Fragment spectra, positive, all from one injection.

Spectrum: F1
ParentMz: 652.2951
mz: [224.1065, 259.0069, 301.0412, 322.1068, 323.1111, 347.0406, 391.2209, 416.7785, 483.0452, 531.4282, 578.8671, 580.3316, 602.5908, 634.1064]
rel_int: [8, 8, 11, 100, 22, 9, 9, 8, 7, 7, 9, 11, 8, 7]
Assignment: Candidate ion formulas, none certain: C32H46NO13+ (score 0.10, explains 53%). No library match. Eluted at 284 s.

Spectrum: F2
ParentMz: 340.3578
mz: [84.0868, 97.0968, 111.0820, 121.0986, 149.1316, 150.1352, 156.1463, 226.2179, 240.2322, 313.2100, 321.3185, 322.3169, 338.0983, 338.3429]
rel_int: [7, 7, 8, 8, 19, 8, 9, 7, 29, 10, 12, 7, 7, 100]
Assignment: Best ion formula, uncertain: C22H46NO+. Eluted at 285 s.

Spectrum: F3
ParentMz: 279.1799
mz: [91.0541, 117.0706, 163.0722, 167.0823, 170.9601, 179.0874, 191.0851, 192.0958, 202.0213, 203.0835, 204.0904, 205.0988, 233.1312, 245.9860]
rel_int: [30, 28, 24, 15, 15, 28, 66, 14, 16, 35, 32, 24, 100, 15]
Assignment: By mass alone: 117.0706 C9H9+. No formula scored well. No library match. Eluted at 285 s.

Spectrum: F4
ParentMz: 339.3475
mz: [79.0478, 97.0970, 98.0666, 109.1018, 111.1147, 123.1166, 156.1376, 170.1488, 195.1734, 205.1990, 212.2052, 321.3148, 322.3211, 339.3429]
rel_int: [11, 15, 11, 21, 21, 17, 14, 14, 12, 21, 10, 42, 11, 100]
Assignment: By mass alone: 123.1166 C9H15+, 109.1018 C8H13+. No formula scored well. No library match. Eluted at 289 s.

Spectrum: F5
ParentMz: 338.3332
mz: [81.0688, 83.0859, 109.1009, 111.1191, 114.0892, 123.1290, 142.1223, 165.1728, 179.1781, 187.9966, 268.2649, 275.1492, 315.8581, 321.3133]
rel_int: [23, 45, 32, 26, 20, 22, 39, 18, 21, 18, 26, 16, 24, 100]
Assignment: By mass alone: 109.1009 C8H13+, 83.0859 C6H11+. No formula scored well. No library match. Eluted at 290 s.

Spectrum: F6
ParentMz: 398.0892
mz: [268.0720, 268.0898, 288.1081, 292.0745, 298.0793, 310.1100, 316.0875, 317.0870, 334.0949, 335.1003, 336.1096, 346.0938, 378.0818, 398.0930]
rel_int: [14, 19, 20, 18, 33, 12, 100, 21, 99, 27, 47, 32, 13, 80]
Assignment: Mass differences fit HF to 378.0818. Candidate ion formulas, none certain: C16H20F3KN3OS+ (score 0.19, explains 86%). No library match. Eluted at 310 s.

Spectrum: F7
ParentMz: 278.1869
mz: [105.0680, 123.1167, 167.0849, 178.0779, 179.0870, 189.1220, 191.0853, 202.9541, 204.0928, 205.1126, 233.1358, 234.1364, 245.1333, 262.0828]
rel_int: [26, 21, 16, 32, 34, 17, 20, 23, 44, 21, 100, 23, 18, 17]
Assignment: By mass alone: 123.1167 C9H15+. No formula scored well. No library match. Eluted at 320 s.

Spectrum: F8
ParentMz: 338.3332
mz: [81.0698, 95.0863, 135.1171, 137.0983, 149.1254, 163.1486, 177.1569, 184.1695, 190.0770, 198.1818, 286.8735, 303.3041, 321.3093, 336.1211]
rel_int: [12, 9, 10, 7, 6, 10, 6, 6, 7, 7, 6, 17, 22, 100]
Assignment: By mass alone: 135.1171 C10H15+, 95.0863 C7H11+, 81.0698 C6H9+. No formula scored well. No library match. Eluted at 325 s.

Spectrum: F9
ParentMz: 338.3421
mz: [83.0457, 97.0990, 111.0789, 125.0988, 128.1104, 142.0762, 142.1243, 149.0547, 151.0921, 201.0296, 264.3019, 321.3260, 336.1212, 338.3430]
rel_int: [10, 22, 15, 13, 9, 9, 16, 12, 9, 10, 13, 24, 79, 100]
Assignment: Best ion formula, uncertain: C22H44NO+. This spectrum alone may not be enough to confirm it. Some main peaks are unassigned, so the spectrum may be mixed. Eluted at 338 s.

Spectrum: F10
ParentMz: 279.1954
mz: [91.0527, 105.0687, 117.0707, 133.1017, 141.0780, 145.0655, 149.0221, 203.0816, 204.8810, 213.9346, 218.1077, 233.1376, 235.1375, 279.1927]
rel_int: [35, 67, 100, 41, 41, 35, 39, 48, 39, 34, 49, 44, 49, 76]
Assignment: Ion C17H27O3+, likely [M+H]+ of C17H26O3; structure open. Eluted at 339 s.

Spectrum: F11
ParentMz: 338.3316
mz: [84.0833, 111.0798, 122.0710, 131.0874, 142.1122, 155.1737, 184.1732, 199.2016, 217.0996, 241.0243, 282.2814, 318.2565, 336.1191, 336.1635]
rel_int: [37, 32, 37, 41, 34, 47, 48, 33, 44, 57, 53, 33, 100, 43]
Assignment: No formula scored well. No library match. Eluted at 354 s.

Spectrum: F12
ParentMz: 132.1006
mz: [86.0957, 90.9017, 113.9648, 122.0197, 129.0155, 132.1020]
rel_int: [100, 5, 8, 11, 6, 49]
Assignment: Mass differences fit CH2O2 to 86.0957. By mass alone: 86.0957 C5H12N+. Often a marker: 86.0957 (leucine or isoleucine immonium); isomers are possible. No formula scored well. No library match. Eluted at 355 s.

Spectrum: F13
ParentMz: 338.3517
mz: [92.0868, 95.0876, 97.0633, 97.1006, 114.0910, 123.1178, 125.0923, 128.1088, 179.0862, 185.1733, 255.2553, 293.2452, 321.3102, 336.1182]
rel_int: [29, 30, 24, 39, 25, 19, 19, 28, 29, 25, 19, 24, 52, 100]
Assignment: By mass alone: 97.1006 C7H13+. No formula scored well. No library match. Eluted at 375 s.

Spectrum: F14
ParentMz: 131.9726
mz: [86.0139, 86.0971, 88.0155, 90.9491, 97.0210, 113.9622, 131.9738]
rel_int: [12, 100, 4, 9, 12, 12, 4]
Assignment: Mass differences fit H2O to 113.9622. No formula scored well. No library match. Eluted at 419 s.

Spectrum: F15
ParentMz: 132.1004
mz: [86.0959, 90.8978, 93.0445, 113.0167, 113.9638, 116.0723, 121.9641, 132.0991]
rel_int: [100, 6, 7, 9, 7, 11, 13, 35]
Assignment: Mass differences fit CH2O2 to 86.0959. By mass alone: 86.0959 C5H12N+. Often a marker: 86.0959 (leucine or isoleucine immonium); isomers are possible. No formula scored well. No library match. Eluted at 457 s.

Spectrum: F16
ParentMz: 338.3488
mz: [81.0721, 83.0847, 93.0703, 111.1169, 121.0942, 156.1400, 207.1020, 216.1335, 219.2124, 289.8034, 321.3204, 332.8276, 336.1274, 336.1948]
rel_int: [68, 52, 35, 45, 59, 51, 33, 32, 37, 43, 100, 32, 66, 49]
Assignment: Mass differences fit NH3 to 321.3204. By mass alone: 111.1169 C8H15+, 93.0703 C7H9+, 83.0847 C6H11+. No formula scored well. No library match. Eluted at 490 s.

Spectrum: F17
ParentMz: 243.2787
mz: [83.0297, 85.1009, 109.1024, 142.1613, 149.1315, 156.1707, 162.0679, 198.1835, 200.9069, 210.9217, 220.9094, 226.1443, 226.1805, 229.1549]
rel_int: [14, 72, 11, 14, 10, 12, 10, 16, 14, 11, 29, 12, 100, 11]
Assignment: By mass alone: 85.1009 C6H13+. No formula scored well. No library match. Eluted at 516 s.

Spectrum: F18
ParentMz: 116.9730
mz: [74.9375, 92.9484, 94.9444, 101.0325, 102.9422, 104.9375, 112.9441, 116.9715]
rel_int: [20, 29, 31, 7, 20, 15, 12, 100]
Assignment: Reads as inorganic or metal-containing ion. Estimated probability 0.80. Eluted at 606 s.

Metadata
Study organism: Homo sapiens
Instrument: maXis
Study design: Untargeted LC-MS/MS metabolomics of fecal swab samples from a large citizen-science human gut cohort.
Title: AmericanGut3K dataset
MassIVE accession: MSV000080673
